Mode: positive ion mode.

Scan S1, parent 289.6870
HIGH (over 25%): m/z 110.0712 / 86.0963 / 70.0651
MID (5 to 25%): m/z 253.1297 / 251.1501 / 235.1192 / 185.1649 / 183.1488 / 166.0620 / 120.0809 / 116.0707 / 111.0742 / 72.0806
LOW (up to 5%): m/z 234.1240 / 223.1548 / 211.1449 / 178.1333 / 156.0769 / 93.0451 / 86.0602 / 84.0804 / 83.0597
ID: Small ions: 86.0963 C5H12N+, 72.0806 C4H10N+, 70.0651 C4H8N+. Possible markers: 86.0963 (leucine or isoleucine immonium), 70.0651 (proline immonium). No formula scored well. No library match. Eluted at 2.2 min.

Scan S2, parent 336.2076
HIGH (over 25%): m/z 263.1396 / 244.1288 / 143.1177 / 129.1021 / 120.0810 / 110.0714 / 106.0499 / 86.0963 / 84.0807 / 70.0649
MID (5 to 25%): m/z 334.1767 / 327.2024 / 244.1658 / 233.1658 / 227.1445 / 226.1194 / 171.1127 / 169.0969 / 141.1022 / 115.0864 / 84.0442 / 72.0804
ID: Small ions: 171.1127 C8H15N2O2+, 143.1177 C7H15N2O+, 141.1022 C7H13N2O+, 129.1021 C6H13N2O+, 115.0864 C5H11N2O+, 110.0714 C5H8N3+, 106.0499 C3H8NO3+, 86.0963 C5H12N+, 84.0807 C5H10N+, 84.0442 C4H6NO+, 72.0804 C4H10N+, 70.0649 C4H8N+. Possible markers: 110.0714 (histidine immonium), 86.0963 (leucine or isoleucine immonium), 84.0807 (lysine or pipecolate immonium). Formula candidates: C21H26N3O+, score 0.38. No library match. Eluted at 1.4 min.

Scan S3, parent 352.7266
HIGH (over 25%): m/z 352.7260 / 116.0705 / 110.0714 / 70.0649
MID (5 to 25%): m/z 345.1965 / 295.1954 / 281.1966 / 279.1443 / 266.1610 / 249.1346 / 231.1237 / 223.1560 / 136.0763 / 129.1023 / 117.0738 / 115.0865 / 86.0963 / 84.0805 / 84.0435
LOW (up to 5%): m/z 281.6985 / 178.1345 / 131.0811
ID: Small ions: 129.1023 C6H13N2O+, 116.0705 C5H10NO2+, 115.0865 C5H11N2O+, 110.0714 C5H8N3+, 86.0963 C5H12N+, 84.0805 C5H10N+, 70.0649 C4H8N+. Possible markers: 110.0714 (histidine immonium), 86.0963 (leucine or isoleucine immonium), 84.0805 (lysine or pipecolate immonium). No formula scored well. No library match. Eluted at 1.9 min.

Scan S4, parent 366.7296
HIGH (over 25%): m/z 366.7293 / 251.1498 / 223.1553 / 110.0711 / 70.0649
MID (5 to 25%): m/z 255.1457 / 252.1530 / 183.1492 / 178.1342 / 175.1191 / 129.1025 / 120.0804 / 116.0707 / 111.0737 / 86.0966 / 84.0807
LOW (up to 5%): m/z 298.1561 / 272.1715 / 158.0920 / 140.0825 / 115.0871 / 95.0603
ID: Small ions: 129.1025 C6H13N2O+, 116.0707 C5H10NO2+, 110.0711 C5H8N3+, 86.0966 C5H12N+, 84.0807 C5H10N+, 70.0649 C4H8N+. Possible markers: 110.0711 (histidine immonium), 70.0649 (proline immonium). No formula scored well. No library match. Eluted at 1.8 min.

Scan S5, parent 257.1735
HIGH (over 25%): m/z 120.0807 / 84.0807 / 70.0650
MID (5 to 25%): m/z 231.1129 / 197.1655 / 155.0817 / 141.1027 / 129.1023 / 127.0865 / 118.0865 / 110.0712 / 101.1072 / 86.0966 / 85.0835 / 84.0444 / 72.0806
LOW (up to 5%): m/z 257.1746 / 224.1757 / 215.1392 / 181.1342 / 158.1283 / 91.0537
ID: Small ions: 110.0712 C5H8N3+, 101.1072 C5H13N2+, 86.0966 C5H12N+, 84.0807 C5H10N+, 72.0806 C4H10N+, 70.0650 C4H8N+. Possible markers: 84.0807 (lysine or pipecolate immonium), 70.0650 (proline immonium). No formula scored well. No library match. Eluted at 1.4 min.

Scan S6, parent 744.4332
HIGH (over 25%): m/z 360.1950 / 229.1551 [C11H21N2O3+]
MID (5 to 25%): m/z 385.2445 [C18H33N4O5+] / 361.1986 / 272.1608 / 230.1589 / 229.1004 / 215.1392 [C10H19N2O3+] / 201.1060 [C9H17N2OS+] / 104.0527 [C4H10NS+] / 70.0649 [C4H8N+]
LOW (up to 5%): m/z 386.2486 / 362.1952 [C20H28NO5+] / 217.1347
ID: Best ion formula, uncertain: C34H62N7O9S+. Eluted at 2.2 min.

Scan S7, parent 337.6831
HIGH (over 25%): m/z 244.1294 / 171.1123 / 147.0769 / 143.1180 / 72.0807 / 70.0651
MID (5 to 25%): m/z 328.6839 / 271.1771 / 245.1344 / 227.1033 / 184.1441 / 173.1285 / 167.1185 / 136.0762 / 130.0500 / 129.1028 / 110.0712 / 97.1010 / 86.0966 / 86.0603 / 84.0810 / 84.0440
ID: Small ions: 130.0500 C5H8NO3+, 110.0712 C5H8N3+, 97.1010 C7H13+, 86.0966 C5H12N+, 86.0603 C4H8NO+, 84.0810 C5H10N+, 84.0440 C4H6NO+, 72.0807 C4H10N+, 70.0651 C4H8N+. Possible markers: 110.0712 (histidine immonium), 86.0966 (leucine or isoleucine immonium), 84.0810 (lysine or pipecolate immonium). No formula scored well. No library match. Eluted at 1.9 min.

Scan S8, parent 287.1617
HIGH (over 25%): m/z 120.0802 / 116.0705 [C5H10NO2+ loss of C8H13NO3] / 110.0711 / 86.0963 [C5H12N+] / 70.0648 [C4H8N+]
MID (5 to 25%): m/z 251.1504 / 234.1400 / 214.1295 / 211.1435 [C11H19N2O2+ loss of C2H4O3] / 186.1347 / 183.1487 / 169.1077 / 166.0605 / 142.0974 / 129.1019 [C6H13N2O+ loss of C7H10O4] / 127.0860 [C6H11N2O+ loss of C7H12O4] / 113.0716 [C5H9N2O+ loss of C8H14O4] / 112.0867 / 84.0805 [C5H10N+] / 72.0807 [C4H10N+] / 71.0679
LOW (up to 5%): m/z 155.0820 [C7H11N2O2+ loss of C6H12O3]
ID: Likely formula C13H22N2O5 ([M+H]+, ion C13H23N2O5+). Eluted at 1.9 min.

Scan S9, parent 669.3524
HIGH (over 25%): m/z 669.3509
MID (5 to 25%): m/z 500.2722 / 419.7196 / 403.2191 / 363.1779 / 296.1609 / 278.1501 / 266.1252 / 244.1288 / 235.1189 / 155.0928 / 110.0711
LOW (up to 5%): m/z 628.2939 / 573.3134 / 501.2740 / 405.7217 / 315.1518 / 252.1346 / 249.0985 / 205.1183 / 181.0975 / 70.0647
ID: Small ions: 155.0928 C6H11N4O+, 110.0711 C5H8N3+, 70.0647 C4H8N+. Possible markers: 110.0711 (histidine immonium), 70.0647 (proline immonium). No formula scored well. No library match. Eluted at 1.7 min.

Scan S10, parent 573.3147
HIGH (over 25%): m/z 573.3140 [C27H41N8O6+ precursor] / 70.0649 [C4H8N+]
MID (5 to 25%): m/z 413.2294 [C21H29N6O3+ loss of C6H12N2O3] / 331.1616 / 314.1704 [C14H24N3O5+] / 266.1239 [C11H16N5O3+] / 245.1279 [C14H17N2O2+] / 235.1186 [C11H15N4O2+] / 217.1229 [C14H17O2+] / 197.1034 [C8H13N4O2+] / 169.1081 [C7H13N4O+] / 157.1082 [C6H13N4O+] / 155.0819 [C7H11N2O2+] / 127.0864 [C6H11N2O+] / 120.0805 / 116.0703 [C5H10NO2+] / 112.0867 [C5H10N3+] / 110.0710 [C5H8N3+]
LOW (up to 5%): m/z 556.2888 [C27H38N7O6+ loss of NH3] / 476.2622 [C22H34N7O5+ loss of C5H7NO] / 363.1781 [C16H23N6O4+] / 263.1389 [C14H19N2O3+]
ID: Tentatively NC(N)=NCCCC(N)C(=O)NCC(=O)N1CCCC1C(=O)NC(Cc1ccccc1)C(=O)N1CCCC1C(=O)O or a related isomer (C27H40N8O6, [M+H]+). Class: Polypeptides. Eluted at 1.8 min.

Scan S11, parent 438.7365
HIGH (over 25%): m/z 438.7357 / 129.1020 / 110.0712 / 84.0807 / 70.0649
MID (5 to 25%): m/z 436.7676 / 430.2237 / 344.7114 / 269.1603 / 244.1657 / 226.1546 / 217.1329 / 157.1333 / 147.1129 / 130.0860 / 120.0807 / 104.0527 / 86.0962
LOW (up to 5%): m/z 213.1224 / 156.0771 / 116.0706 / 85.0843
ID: Small ions: 157.1333 C8H17N2O+, 156.0771 C6H10N3O2+, 147.1129 C6H15N2O2+, 130.0860 C6H12NO2+, 129.1020 C6H13N2O+, 116.0706 C5H10NO2+, 110.0712 C5H8N3+, 86.0962 C5H12N+, 84.0807 C5H10N+, 70.0649 C4H8N+. Possible markers: 110.0712 (histidine immonium), 86.0962 (leucine or isoleucine immonium), 84.0807 (lysine or pipecolate immonium). No formula scored well. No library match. Eluted at 1.6 min.

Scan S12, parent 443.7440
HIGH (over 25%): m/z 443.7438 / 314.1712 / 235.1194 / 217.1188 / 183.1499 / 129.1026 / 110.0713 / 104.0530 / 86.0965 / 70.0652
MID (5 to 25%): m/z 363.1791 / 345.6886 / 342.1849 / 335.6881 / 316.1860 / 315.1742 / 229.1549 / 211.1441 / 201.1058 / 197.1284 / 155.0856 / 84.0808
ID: Small ions: 155.0856 C12H11+, 129.1026 C6H13N2O+, 110.0713 C5H8N3+, 86.0965 C5H12N+, 84.0808 C5H10N+, 70.0652 C4H8N+. Possible markers: 110.0713 (histidine immonium), 86.0965 (leucine or isoleucine immonium), 84.0808 (lysine or pipecolate immonium). No formula scored well. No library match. Eluted at 1.5 min.

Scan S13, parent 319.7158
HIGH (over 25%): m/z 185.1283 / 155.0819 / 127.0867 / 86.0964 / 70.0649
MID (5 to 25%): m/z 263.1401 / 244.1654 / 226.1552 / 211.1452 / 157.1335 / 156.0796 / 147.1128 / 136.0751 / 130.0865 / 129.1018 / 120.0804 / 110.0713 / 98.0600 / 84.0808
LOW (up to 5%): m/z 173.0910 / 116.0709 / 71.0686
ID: Small ions: 110.0713 C5H8N3+, 98.0600 C5H8NO+, 86.0964 C5H12N+, 84.0808 C5H10N+, 70.0649 C4H8N+. Possible markers: 86.0964 (leucine or isoleucine immonium), 84.0808 (lysine or pipecolate immonium), 70.0649 (proline immonium). No formula scored well. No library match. Eluted at 1.6 min.

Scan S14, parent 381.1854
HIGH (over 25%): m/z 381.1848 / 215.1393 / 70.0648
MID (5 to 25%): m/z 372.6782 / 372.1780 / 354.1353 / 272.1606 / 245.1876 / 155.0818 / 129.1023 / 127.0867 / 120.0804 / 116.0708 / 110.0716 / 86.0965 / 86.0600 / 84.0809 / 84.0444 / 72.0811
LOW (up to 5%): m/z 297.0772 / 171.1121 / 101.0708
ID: Small ions: 155.0818 C7H11N2O2+, 129.1023 C6H13N2O+, 127.0867 C6H11N2O+, 116.0708 C5H10NO2+, 110.0716 C5H8N3+, 101.0708 C4H9N2O+, 86.0965 C5H12N+, 86.0600 C4H8NO+, 84.0809 C5H10N+, 84.0444 C4H6NO+, 72.0811 C4H10N+, 70.0648 C4H8N+. Possible markers: 110.0716 (histidine immonium), 86.0965 (leucine or isoleucine immonium), 84.0809 (lysine or pipecolate immonium). No formula scored well. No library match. Eluted at 2.2 min.

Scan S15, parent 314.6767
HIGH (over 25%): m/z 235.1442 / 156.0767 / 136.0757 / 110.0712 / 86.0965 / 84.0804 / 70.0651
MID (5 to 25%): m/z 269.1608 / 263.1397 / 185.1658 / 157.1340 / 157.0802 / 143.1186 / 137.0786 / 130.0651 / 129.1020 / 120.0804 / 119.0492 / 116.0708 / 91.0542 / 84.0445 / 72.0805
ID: Small ions: 110.0712 C5H8N3+, 91.0542 C7H7+, 86.0965 C5H12N+, 84.0804 C5H10N+, 84.0445 C4H6NO+, 72.0805 C4H10N+, 70.0651 C4H8N+. Possible markers: 110.0712 (histidine immonium), 86.0965 (leucine or isoleucine immonium), 84.0804 (lysine or pipecolate immonium). No formula scored well. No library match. Eluted at 1.5 min.

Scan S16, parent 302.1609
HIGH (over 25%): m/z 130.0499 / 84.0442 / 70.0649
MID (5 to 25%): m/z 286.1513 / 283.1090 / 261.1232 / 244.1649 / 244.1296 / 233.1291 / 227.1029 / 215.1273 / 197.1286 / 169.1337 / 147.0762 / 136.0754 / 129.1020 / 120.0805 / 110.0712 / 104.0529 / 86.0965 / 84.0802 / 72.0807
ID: Small ions: 169.1337 C9H17N2O+, 136.0754 C8H10NO+, 130.0499 C5H8NO3+, 129.1020 C6H13N2O+, 110.0712 C5H8N3+, 86.0965 C5H12N+, 84.0802 C5H10N+, 84.0442 C4H6NO+, 72.0807 C4H10N+, 70.0649 C4H8N+. Possible markers: 136.0754 (tyrosine immonium), 84.0442 (glutamate or glutamine fragment), 70.0649 (proline immonium). Formula candidates: C14H24NO6+, score 0.13. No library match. Eluted at 1.9 min.

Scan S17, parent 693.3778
HIGH (over 25%): m/z 693.3779 [C28H53N8O12+ precursor]
MID (5 to 25%): m/z 691.3865 / 465.2305 [C17H33N6O9+] / 334.2091 [C13H28N5O5+] / 247.1761 [C10H23N4O3+] / 244.0924 [C9H14N3O5+] / 229.1563 [C14H19N3+•] / 184.1348 / 131.0813 [C5H11N2O2+] / 113.0711 [C5H9N2O+] / 89.1074 [C4H13N2+] / 86.0599 [C4H8NO+] / 72.0806 [C4H10N+]
LOW (up to 5%): m/z 447.2139 / 246.1078 [C9H16N3O5+] / 219.0616 / 218.1128 [C8H16N3O4+] / 187.1795 [C10H23N2O+] / 183.1493 / 114.0544 [C5H8NO2+] / 110.0710 [C5H8N3+] / 70.0644 [C4H8N+]
ID: Best ion formula, uncertain: C28H53N8O12+. Eluted at 1.4 min.

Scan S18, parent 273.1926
HIGH (over 25%): m/z 273.1918 [C12H25N4O3+ precursor] / 120.0806 / 70.0648 [C4H8N+]
MID (5 to 25%): m/z 259.1080 / 256.1657 [C12H22N3O3+ loss of NH3] / 231.1135 / 214.1446 [C11H20NO3+ loss of CH5N3] / 175.1189 [C6H15N4O2+ loss of C6H10O] / 158.0927 [C6H12N3O2+ loss of C6H13NO] / 129.1020 [C6H13N2O+ loss of C6H12N2O2] / 116.0707 [C5H10NO2+ loss of C7H15N3O] / 115.0864 [C5H11N2O+ loss of C7H14N2O2] / 112.0869 [C5H10N3+ loss of C7H15NO3] / 110.0707 [C5H8N3+ loss of C7H17NO3] / 86.0963 [C5H12N+ loss of C7H13N3O3] / 84.0807 [C5H10N+ loss of C7H15N3O3] / 84.0442 [C4H6NO+ loss of C8H19N3O2] / 72.0811 [C4H10N+]
LOW (up to 5%): m/z 263.1383 / 130.0977 [C5H12N3O+ loss of C7H13NO2] / 103.0548 [C8H7+ loss of C4H18N4O3] / 99.0803 [C6H11O+ loss of C6H14N4O2]
ID: Likely formula C12H24N4O3 ([M+H]+, ion C12H25N4O3+). Eluted at 1.5 min.

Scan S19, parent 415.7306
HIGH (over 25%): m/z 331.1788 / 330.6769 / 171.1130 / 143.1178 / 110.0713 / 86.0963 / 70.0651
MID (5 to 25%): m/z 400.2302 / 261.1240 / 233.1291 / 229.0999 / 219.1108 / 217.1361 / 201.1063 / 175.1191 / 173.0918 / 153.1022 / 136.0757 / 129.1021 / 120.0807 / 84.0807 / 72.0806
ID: Small ions: 173.0918 C7H13N2O3+, 171.1130 C8H15N2O2+, 153.1022 C8H13N2O+, 143.1178 C7H15N2O+, 136.0757 C8H10NO+, 129.1021 C6H13N2O+, 110.0713 C5H8N3+, 86.0963 C5H12N+, 84.0807 C5H10N+, 72.0806 C4H10N+, 70.0651 C4H8N+. Possible markers: 136.0757 (tyrosine immonium), 110.0713 (histidine immonium), 86.0963 (leucine or isoleucine immonium). No formula scored well. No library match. Eluted at 1.5 min.

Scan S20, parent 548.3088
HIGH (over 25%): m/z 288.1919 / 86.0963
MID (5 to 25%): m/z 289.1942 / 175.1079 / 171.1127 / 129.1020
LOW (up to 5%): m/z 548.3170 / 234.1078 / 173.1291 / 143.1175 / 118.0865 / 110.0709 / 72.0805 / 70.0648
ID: Small ions: 171.1127 C8H15N2O2+, 129.1020 C6H13N2O+, 86.0963 C5H12N+. Possible markers: 86.0963 (leucine or isoleucine immonium). Formula candidates: C27H42N5O7+, score 0.10. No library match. Eluted at 1.5 min.

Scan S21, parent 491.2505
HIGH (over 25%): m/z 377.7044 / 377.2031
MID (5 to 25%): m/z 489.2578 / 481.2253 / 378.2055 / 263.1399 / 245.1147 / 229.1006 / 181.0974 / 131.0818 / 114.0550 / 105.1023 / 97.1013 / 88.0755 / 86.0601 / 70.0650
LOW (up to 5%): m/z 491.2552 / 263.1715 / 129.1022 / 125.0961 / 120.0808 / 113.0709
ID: Small ions: 131.0818 C5H11N2O2+, 114.0550 C5H8NO2+, 105.1023 C4H13N2O+, 97.1013 C7H13+, 88.0755 C4H10NO+, 86.0601 C4H8NO+, 70.0650 C4H8N+. Possible markers: 70.0650 (proline immonium). No formula scored well. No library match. Eluted at 2.1 min.

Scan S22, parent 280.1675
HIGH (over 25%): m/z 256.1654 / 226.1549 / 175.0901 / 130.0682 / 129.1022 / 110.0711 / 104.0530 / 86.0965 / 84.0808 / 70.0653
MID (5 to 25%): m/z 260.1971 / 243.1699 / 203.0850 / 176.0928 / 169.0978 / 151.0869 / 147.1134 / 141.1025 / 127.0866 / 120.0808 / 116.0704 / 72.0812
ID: Small ions: 151.0869 C8H11N2O+, 141.1025 C7H13N2O+, 129.1022 C6H13N2O+, 127.0866 C6H11N2O+, 116.0704 C5H10NO2+, 86.0965 C5H12N+, 84.0808 C5H10N+, 72.0812 C4H10N+, 70.0653 C4H8N+. Possible markers: 86.0965 (leucine or isoleucine immonium), 84.0808 (lysine or pipecolate immonium), 70.0653 (proline immonium). No formula scored well. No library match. Eluted at 1.5 min.

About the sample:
Organism: Burkholderia
Instrument: impact
This injection: strain: Burkholderia cenocepacia K56-2; extract: solid-phase extraction; medium: LB; genotype: hmgA variant
Study: Burkholderia trimethoprim LB
Keywords: Burkholderia, Trimethoprim
MassIVE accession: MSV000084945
